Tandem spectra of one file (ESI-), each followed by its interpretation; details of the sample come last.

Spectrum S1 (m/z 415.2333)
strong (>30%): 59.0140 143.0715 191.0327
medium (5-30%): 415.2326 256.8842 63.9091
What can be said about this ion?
Best ion formula, uncertain: C21H35O8-. (p = 0.74) The spectrum may be mixed. It comes off at 1136 s. Energy setting: 30.
Peaks:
59.0140 = C2H3O2-
143.0715 = C7H11O3-
415.2326 = C21H35O8- precursor

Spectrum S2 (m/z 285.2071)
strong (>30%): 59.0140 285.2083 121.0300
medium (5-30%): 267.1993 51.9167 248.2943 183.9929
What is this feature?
Ion formula C16H29O4-; adduct and structure open. This scan alone may not settle the call. (p = 0.94) The spectrum may be mixed. It comes off at 1137 s. Energy setting: 30.
Peaks:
59.0140 = C2H3O2-
121.0300 = C7H5O2-
285.2083 = C16H29O4- precursor

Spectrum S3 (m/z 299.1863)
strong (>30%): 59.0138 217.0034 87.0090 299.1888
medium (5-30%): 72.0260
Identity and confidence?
Best ion formula, uncertain: C16H27O5-. (p = 0.57) The spectrum may be mixed. It comes off at 1137 s. Energy setting: 30.
Peaks:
59.0138 = C2H3O2-
87.0090 = C3H3O3-
299.1888 = C16H27O5- precursor

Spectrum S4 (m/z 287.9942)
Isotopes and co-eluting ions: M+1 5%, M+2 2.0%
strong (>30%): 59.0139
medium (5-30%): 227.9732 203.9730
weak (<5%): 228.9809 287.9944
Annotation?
Precursor loses C2H4O2 to 227.9732. Ranked ion formulas (unconfirmed): C8H8N3O5P2- 0.71; C6H11NO8PS- 0.11. Top candidate: [M-H]- of C8H9N3O5P2. If C8H8N3O5P2-: fragments: 227.9732 C6H4N3O3P2-, 203.9730 C4H4N3O3P2-, 59.0139 C2H3O2-. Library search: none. It comes off at 1137 s. Energy setting: 30.

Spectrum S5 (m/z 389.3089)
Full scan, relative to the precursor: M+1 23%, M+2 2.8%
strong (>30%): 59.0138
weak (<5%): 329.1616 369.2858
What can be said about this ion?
Best ion formula, uncertain: C22H45O3S-. This scan alone may not settle the call. (p = 0.71). It comes off at 1137 s. Energy setting: 30.
Peaks:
59.0138 = C2H3O2-

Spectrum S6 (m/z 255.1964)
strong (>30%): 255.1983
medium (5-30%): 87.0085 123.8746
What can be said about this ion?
Best ion formula, uncertain: C15H27O3-. This scan alone may not settle the call. (p = 0.83) The spectrum may be mixed. It comes off at 1137 s. Energy setting: 30.
Peaks:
87.0085 = C3H3O3-
255.1983 = C15H27O3- precursor

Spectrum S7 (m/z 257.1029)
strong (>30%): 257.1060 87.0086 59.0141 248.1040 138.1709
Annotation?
Best ion formula, uncertain: C12H17O6-. (p = 0.87) The spectrum may be mixed. It comes off at 1137 s. Energy setting: 30.
Peaks:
59.0141 = C2H3O2-
87.0086 = C3H3O3-
257.1060 = C12H17O6- precursor

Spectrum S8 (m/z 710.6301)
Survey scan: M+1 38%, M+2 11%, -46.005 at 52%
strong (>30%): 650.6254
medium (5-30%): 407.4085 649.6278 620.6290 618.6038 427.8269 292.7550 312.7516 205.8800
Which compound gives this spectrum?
Best ion formula, uncertain: C43H84NO6-. This scan alone may not settle the call. It comes off at 1138 s. Energy setting: 30.

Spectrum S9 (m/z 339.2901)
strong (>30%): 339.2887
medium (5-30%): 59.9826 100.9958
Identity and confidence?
Best ion formula, uncertain: C21H39O3-. This scan alone may not settle the call. The spectrum may be mixed. It comes off at 1138 s. Energy setting: 30.

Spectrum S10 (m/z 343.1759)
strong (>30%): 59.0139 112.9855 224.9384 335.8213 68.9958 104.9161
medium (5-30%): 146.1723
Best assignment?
Best ion formula, uncertain: C17H27O7-. Some main peaks are unassigned, so the spectrum may be mixed. The spectrum may be mixed. It comes off at 1138 s. Energy setting: 30.

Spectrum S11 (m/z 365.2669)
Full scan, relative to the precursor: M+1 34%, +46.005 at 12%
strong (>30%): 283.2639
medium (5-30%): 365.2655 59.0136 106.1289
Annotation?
Best ion formula, uncertain: C20H38NaO4-. This ion alone may not settle the call. (p = 0.75). It comes off at 1138 s. Energy setting: 30.
Peaks:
59.0136 = C2H3O2-
283.2639 = C18H35O2-
365.2655 = C20H38NaO4- precursor

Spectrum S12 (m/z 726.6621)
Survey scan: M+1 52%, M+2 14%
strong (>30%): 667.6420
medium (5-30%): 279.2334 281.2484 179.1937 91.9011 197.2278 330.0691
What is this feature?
Ion formula C44H88NO6-; adduct and structure open. This scan alone may not settle the call. It comes off at 1138 s. Energy setting: 30.

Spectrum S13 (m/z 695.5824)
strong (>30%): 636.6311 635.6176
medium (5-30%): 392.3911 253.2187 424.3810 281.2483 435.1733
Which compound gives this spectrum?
Likely inorganic or metal-containing ion. (p = 0.80) The spectrum may be mixed. It comes off at 1138 s. Energy setting: 30.

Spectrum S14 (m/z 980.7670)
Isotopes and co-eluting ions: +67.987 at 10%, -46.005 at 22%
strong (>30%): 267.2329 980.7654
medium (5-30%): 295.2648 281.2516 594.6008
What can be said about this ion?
Best ion formula, uncertain: C57H107NO9P-. This scan alone may not settle the call. (p = 0.75). It comes off at 1138 s. Energy setting: 30.
Peaks:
267.2329 = C17H31O2-
295.2648 = C19H35O2-
980.7654 = C57H107NO9P- precursor

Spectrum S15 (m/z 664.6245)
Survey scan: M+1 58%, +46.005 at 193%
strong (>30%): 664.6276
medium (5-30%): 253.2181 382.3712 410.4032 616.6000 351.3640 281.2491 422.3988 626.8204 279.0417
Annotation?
Ion formula C42H82NO4-; adduct and structure open. This scan alone may not settle the call. It comes off at 1138 s. Energy setting: 30.

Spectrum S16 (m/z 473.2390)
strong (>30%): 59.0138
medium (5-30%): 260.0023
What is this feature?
Best ion formula, uncertain: C23H37O10-. This ion alone may not settle the call. (p = 0.59) The spectrum may be mixed. It comes off at 1138 s. Energy setting: 30.
Peaks:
59.0138 = C2H3O2-

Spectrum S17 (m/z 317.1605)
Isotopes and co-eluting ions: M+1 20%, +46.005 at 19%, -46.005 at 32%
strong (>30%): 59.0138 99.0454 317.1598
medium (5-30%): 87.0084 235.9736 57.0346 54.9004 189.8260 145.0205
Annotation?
Best ion formula, uncertain: C15H25O7-. (p = 0.84). It comes off at 1139 s. Energy setting: 30.
Peaks:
57.0346 = C3H5O-
59.0138 = C2H3O2-
87.0084 = C3H3O3-
99.0454 = C5H7O2-
317.1598 = C15H25O7- precursor

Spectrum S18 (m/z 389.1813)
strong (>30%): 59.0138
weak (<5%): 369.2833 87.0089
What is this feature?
Best ion formula, uncertain: C18H29O9-. (p = 0.67) The spectrum may be mixed. It comes off at 1139 s. Energy setting: 30.
Peaks:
59.0138 = C2H3O2-

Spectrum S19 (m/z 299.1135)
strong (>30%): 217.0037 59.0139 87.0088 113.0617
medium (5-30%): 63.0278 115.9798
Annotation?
Best ion formula, uncertain: C14H19O7-. This scan alone may not settle the call. (p = 0.71) The spectrum may be mixed. It comes off at 1139 s. Energy setting: 30.
Peaks:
59.0139 = C2H3O2-
87.0088 = C3H3O3-
113.0617 = C6H9O2-

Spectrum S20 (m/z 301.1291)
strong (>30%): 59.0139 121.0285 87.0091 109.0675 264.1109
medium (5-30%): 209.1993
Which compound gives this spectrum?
Best ion formula, uncertain: C14H21O7-. This scan alone may not settle the call. (p = 0.80) The spectrum may be mixed. It comes off at 1139 s. Energy setting: 30.
Peaks:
59.0139 = C2H3O2-
87.0091 = C3H3O3-
121.0285 = C7H5O2-

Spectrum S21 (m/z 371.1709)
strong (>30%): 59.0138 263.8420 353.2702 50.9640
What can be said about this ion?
Best ion formula, uncertain: C18H27O8-. This scan alone may not settle the call. Some main peaks are unassigned, so the spectrum may be mixed. The spectrum may be mixed. It comes off at 1139 s. Energy setting: 30.

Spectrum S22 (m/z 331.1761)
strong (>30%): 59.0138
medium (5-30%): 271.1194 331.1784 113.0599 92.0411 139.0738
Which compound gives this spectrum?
Best ion formula, uncertain: C16H27O7-. (p = 0.66) The spectrum may be mixed. It comes off at 1139 s. Energy setting: 30.
Peaks:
59.0138 = C2H3O2-
113.0599 = C6H9O2-
271.1194 = C13H19O6-
331.1784 = C16H27O7- precursor

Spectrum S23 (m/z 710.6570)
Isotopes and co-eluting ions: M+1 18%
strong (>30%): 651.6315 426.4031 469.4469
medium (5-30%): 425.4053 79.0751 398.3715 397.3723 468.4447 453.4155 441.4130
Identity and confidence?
Best ion formula, uncertain: C44H86NO5-. The selected precursor is its M+2 isotope peak. It comes off at 1141 s. Energy setting: 30.

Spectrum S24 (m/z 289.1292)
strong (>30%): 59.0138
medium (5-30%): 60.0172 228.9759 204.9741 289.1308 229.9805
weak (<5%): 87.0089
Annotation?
Best ion formula, uncertain: C13H21O7-. This scan alone may not settle the call. (p = 0.79) The spectrum may be mixed. It comes off at 1141 s. Energy setting: 30.
Peaks:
59.0138 = C2H3O2-
87.0089 = C3H3O3-
289.1308 = C13H21O7- precursor

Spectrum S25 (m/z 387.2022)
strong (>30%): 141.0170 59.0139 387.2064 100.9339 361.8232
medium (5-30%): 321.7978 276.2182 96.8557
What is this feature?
Best ion formula, uncertain: C19H31O8-. This scan alone may not settle the call. Some main peaks are unassigned, so the spectrum may be mixed. The spectrum may be mixed. It comes off at 1141 s. Energy setting: 30.

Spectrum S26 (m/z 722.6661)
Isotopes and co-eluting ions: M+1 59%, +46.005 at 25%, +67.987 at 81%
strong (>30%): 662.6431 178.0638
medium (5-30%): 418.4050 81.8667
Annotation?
Ion formula C45H88NO5-; adduct and structure open. It comes off at 1141 s. Energy setting: 30.

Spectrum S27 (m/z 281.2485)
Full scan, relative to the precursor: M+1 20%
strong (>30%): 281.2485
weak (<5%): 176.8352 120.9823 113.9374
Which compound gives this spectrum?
Ion formula C18H33O2-; adduct and structure open. Possibly formed in the source. It comes off at 1142 s. Energy setting: 30.

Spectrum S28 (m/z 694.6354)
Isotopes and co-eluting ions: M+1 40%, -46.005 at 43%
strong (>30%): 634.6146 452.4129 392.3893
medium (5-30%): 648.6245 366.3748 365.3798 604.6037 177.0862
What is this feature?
Ion formula C43H84NO5-; adduct and structure open. This scan alone may not settle the call. (p = 0.91). It comes off at 1142 s. Energy setting: 30.
Peaks:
365.3798 = C25H49O-
366.3748 = C24H48NO-
392.3893 = C26H50NO-
604.6037 = C40H78NO2-
634.6146 = C41H80NO3-

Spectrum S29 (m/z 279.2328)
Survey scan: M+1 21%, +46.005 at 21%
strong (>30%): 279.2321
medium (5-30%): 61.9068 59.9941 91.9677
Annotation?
Ion formula C18H31O2-; adduct and structure open. Possibly formed in the source. It comes off at 1142 s. Energy setting: 30.

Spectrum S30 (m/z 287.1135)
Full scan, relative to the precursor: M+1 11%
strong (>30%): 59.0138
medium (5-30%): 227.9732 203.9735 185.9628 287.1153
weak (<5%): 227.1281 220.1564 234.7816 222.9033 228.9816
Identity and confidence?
Ranked ion formulas (unconfirmed): C13H19O7- 0.30. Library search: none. It comes off at 1142 s. Energy setting: 30.

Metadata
Organism or sample type: Caenorhabditis elegans
Mass spectrometer: Thermo Orbitrap ID-X Tribrid
Medium: NGM plates with OP50, 51 mM NaCl
Material: whole worms (day 1 adults)
Time: day 1 adult
Genotype: wild type
Method: negative mode lipidomics, C18
This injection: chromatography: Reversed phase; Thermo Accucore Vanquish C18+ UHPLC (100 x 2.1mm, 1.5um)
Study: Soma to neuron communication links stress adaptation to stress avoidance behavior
